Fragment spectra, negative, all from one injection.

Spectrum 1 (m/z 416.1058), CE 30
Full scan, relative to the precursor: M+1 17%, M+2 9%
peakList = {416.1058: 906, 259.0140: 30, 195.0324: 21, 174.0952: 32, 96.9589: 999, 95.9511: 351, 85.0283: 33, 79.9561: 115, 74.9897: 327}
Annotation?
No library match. No formula scored well. Observed at 299 s.

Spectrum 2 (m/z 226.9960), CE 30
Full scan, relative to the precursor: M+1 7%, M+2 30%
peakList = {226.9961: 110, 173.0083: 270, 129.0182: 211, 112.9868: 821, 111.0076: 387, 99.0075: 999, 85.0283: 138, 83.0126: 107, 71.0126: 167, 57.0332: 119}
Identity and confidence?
Likely formula C6H9ClO7 ([M-H]-, ion C6H8ClO7-). Observed at 306 s.
Peak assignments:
  226.9961 = precursor
  173.0083 = C6H5O6- (H3ClO lost)
  129.0182 = C5H5O4- (CH3ClO3 lost)
  112.9868 = C4HO4-
  111.0076 = C5H3O3-
  99.0075 = C4H3O3-
  85.0283 = C4H5O2-
  83.0126 = C4H3O2-
  71.0126 = C3H3O2-
  57.0332 = C3H5O-
Possible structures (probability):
  O=C1OC(C(O)CO)C2(O)OC12O as [M+Cl]- 0.08
  5-[(1S)-1,2-dihydroxyethyl]-4-hydroperoxyoxolane-2,3-dione, O=C1OC(C(O)CO)C(OO)C1=O as [M+Cl]- 0.07
  5-[(1S)-1,2-dihydroxyethyl]-3,3-dihydroxyoxolane-2,4-dione, O=C1OC(C(O)CO)C(=O)C1(O)O as [M+Cl]- 0.06
  O=C(O)C(O)C(O)C(Cl)C(O)C(=O)O as [M-H]- (in silico) 0.04
  other 0.75

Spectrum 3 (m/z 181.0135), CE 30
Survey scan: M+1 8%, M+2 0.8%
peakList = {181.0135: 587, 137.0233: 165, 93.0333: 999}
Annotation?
Likely formula C8H6O5 ([M-H]-, ion C8H5O5-). Observed at 302 s.
Peak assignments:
  181.0135 = precursor
  137.0233 = C7H5O3- (CO2 lost)
  93.0333 = C6H5O- (C2O4 lost)
Possible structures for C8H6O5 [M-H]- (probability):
  2-hydroxyisophthalic acid, O=C(O)c1cccc(C(=O)O)c1O 0.22
  4-Hydroxyisophthalic acid, O=C(O)c1ccc(O)c(C(=O)O)c1 0.08
  5-Hydroxyisophthalic acid, O=C(O)c1cc(O)cc(C(=O)O)c1 0.07
  3-Hydroxyphthalic acid, O=C(O)c1cccc(O)c1C(=O)O 0.06
  2-Hydroxyterephthalic acid, O=C(O)c1ccc(C(=O)O)c(O)c1 0.05
  other 0.52

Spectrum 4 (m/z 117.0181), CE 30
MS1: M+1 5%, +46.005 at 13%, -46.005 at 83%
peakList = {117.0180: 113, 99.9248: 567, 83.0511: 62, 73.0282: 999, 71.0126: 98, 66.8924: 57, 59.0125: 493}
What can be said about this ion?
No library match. No formula scored well. Neutral losses: CO2 to 73.0282. Low-mass fragments fit 73.0282 C3H5O2-, 71.0126 C3H3O2-, 59.0125 C2H3O2-. Observed at 300 s.

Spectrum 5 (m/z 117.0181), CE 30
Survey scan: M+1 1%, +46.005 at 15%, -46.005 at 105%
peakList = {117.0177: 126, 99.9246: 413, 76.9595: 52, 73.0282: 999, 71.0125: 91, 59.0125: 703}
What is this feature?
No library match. No formula scored well. Neutral losses: CO2 to 73.0282. Low-mass fragments fit 73.0282 C3H5O2-, 71.0125 C3H3O2-, 59.0125 C2H3O2-. Observed at 297 s.

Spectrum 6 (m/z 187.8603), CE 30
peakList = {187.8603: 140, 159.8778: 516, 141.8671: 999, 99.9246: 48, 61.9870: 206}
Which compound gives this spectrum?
Likely inorganic or metal-containing ion. Observed at 307 s.

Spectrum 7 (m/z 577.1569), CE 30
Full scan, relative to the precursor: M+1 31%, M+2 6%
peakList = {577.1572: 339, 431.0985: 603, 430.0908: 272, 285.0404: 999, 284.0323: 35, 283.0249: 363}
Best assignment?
[M-H]- of C27H30O14; probably Kaempferitrin, CC1OC(Oc2cc(O)c3c(=O)c(OC4OC(C)C(O)C(O)C4O)c(-c4ccc(O)cc4)oc3c2)C(O)C(O)C1O or a near isomer. Observed at 298 s.

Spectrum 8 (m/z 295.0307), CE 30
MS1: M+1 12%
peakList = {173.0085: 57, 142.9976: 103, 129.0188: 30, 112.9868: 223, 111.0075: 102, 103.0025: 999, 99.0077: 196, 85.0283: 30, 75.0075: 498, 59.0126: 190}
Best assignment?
Likely formula C9H12O11 ([M-H]-, ion C9H11O11-). Observed at 303 s.
Peak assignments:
  173.0085 = C6H5O6-
  142.9976 = C5H3O5-
  112.9868 = C4HO4-
  111.0075 = C5H3O3-
  103.0025 = C3H3O4-
  99.0077 = C4H3O3-
  75.0075 = C2H3O3-
  59.0126 = C2H3O2-

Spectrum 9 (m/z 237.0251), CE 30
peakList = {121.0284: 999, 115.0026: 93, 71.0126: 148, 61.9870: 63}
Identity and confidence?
Ion formula C7H9O9-; adduct and structure open. Another ion of the same compound would help confirm this. The spectrum may be mixed. Observed at 300 s.

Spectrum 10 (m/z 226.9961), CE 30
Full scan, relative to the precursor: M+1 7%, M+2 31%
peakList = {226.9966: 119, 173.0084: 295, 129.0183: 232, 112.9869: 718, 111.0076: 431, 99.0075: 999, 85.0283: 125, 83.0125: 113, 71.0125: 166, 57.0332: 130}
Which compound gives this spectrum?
Likely formula C6H9ClO7 ([M-H]-, ion C6H8ClO7-). Observed at 296 s.
Peak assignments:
  226.9966 = precursor
  173.0084 = C6H5O6- (H3ClO lost)
  129.0183 = C5H5O4- (CH3ClO3 lost)
  112.9869 = C4HO4-
  111.0076 = C5H3O3-
  99.0075 = C4H3O3-
  85.0283 = C4H5O2-
  83.0125 = C4H3O2-
  71.0125 = C3H3O2-
  57.0332 = C3H5O-
Possible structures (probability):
  O=C1OC(C(O)CO)C2(O)OC12O as [M+Cl]- 0.08
  5-[(1S)-1,2-dihydroxyethyl]-4-hydroperoxyoxolane-2,3-dione, O=C1OC(C(O)CO)C(OO)C1=O as [M+Cl]- 0.07
  5-[(1S)-1,2-dihydroxyethyl]-3,3-dihydroxyoxolane-2,4-dione, O=C1OC(C(O)CO)C(=O)C1(O)O as [M+Cl]- 0.06
  O=C(O)C(O)C(O)C(Cl)C(O)C(=O)O as [M-H]- (in silico) 0.04
  other 0.75

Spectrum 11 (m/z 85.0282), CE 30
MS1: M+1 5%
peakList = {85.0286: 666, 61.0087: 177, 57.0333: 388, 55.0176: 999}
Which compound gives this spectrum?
Likely formula C4H6O2 ([M-H]-, ion C4H5O2-). Observed at 297 s.
Peak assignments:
  85.0286 = precursor
  57.0333 = C3H5O- (CO lost)
  55.0176 = C3H3O- (CH2O lost)

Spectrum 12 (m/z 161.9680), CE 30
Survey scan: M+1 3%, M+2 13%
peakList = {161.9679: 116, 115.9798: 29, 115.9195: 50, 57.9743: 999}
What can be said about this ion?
Likely inorganic or metal-containing ion. Observed at 302 s.

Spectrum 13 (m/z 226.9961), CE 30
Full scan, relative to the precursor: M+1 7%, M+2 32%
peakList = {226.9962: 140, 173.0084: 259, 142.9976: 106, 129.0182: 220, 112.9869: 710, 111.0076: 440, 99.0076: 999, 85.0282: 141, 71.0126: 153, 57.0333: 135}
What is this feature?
Likely formula C6H9ClO7 ([M-H]-, ion C6H8ClO7-). Observed at 300 s.
Peak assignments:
  226.9962 = precursor
  173.0084 = C6H5O6- (H3ClO lost)
  142.9976 = C5H3O5- (CH5ClO2 lost)
  129.0182 = C5H5O4- (CH3ClO3 lost)
  112.9869 = C4HO4-
  111.0076 = C5H3O3-
  99.0076 = C4H3O3-
  85.0282 = C4H5O2-
  71.0126 = C3H3O2-
  57.0333 = C3H5O-
Possible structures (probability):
  O=C1OC(C(O)CO)C2(O)OC12O as [M+Cl]- 0.08
  5-[(1S)-1,2-dihydroxyethyl]-4-hydroperoxyoxolane-2,3-dione, O=C1OC(C(O)CO)C(OO)C1=O as [M+Cl]- 0.07
  5-[(1S)-1,2-dihydroxyethyl]-3,3-dihydroxyoxolane-2,4-dione, O=C1OC(C(O)CO)C(=O)C1(O)O as [M+Cl]- 0.06
  O=C(O)C(O)C(O)C(Cl)C(O)C(=O)O as [M-H]- (in silico) 0.04
  other 0.75

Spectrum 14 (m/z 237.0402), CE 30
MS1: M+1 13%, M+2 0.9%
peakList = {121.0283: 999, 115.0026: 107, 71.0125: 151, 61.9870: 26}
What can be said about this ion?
Tentatively 2-(benzoyloxy)butanedioic acid, O=C(O)CC(OC(=O)c1ccccc1)C(=O)O (C11H10O6, [M-H]-). Observed at 298 s.
Peak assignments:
  121.0283 = C7H5O2-
  115.0026 = C4H3O4-
  71.0125 = C3H3O2-
Possible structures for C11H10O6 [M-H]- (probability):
  2-(benzoyloxy)butanedioic acid, O=C(O)CC(OC(=O)c1ccccc1)C(=O)O 0.70
  other 0.30

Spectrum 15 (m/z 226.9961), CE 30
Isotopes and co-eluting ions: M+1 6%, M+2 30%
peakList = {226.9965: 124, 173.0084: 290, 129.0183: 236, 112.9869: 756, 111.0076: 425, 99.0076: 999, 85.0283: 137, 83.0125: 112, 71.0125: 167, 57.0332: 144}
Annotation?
Likely formula C6H9ClO7 ([M-H]-, ion C6H8ClO7-). Observed at 303 s.
Peak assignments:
  226.9965 = precursor
  173.0084 = C6H5O6- (H3ClO lost)
  129.0183 = C5H5O4- (CH3ClO3 lost)
  112.9869 = C4HO4-
  111.0076 = C5H3O3-
  99.0076 = C4H3O3-
  85.0283 = C4H5O2-
  83.0125 = C4H3O2-
  71.0125 = C3H3O2-
  57.0332 = C3H5O-
Possible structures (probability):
  O=C1OC(C(O)CO)C2(O)OC12O as [M+Cl]- 0.08
  5-[(1S)-1,2-dihydroxyethyl]-4-hydroperoxyoxolane-2,3-dione, O=C1OC(C(O)CO)C(OO)C1=O as [M+Cl]- 0.07
  5-[(1S)-1,2-dihydroxyethyl]-3,3-dihydroxyoxolane-2,4-dione, O=C1OC(C(O)CO)C(=O)C1(O)O as [M+Cl]- 0.06
  O=C(O)C(O)C(O)C(Cl)C(O)C(=O)O as [M-H]- (in silico) 0.04
  other 0.75

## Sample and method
Species: Arabidopsis thaliana
Acquired on: Thermo Q Exactive HF hybrid Orbitrap
Method: HILIC amide, negative mode
Material: plant tissue
Project: Arabidopsis Nit1 knockout metabolomics
Repository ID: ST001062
